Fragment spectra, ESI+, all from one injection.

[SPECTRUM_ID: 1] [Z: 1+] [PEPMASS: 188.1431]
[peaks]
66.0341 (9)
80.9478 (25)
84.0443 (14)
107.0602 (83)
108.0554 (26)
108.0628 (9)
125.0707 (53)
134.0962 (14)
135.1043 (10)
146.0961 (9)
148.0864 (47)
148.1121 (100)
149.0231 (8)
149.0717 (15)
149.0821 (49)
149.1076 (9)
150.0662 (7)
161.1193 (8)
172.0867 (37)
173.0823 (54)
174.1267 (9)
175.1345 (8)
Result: Ion formula probably C13H18N+. This ion alone may not settle the call. Some main peaks are unassigned, so the spectrum may be mixed. Retention 11.8 min.

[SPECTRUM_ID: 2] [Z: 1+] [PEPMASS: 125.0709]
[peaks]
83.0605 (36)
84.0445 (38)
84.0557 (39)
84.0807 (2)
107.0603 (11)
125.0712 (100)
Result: Composition C6H9N2O+; not identified further. Estimated probability 1.00. Retention 11.8 min.
Fragment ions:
- m/z 125.0712 C6H9N2O+ (precursor)
- m/z 107.0603 C6H7N2+ (H2O lost)
- m/z 84.0445 C4H6NO+ (C2H3N lost)
- m/z 83.0605 C4H7N2+ (C2H2O lost)

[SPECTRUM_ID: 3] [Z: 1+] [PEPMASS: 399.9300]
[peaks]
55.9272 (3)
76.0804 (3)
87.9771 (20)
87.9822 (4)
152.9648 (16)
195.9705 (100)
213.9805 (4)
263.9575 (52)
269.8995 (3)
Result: Reads as inorganic or metal-containing ion. Estimated probability 0.80. Retention 11.8 min.

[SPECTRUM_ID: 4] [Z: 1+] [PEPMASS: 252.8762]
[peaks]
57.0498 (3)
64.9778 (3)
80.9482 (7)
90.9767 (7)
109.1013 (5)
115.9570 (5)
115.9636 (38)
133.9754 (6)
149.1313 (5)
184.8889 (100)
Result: Reads as inorganic or metal-containing ion. Estimated probability 0.80. Retention 11.8 min.

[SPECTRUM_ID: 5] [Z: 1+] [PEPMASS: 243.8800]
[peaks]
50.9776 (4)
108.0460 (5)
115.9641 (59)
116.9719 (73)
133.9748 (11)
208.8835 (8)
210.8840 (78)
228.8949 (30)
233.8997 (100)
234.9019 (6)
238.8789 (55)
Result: Reads as inorganic or metal-containing ion. Estimated probability 0.80. Retention 11.9 min.

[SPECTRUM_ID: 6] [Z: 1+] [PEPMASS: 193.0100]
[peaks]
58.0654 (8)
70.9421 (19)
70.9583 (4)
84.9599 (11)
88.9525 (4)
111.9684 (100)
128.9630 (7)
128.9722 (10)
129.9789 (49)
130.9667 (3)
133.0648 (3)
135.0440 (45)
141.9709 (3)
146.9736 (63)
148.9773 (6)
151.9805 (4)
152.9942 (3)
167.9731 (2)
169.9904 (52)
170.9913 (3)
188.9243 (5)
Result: Reads as inorganic or metal-containing ion. Estimated probability 0.80. Retention 12.1 min.

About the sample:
Organism: Rattus norvegicus
Mass spectrometer: Q Exactive
Sample metadata: method: C18 reverse phase, positive mode, Q Exactive; setting: site MI; extract: 50% MeOH; material: cecum
Data set: CMI - SEED - Cecum Metabolomics
Tags: rat, cecum, SEED, CMI
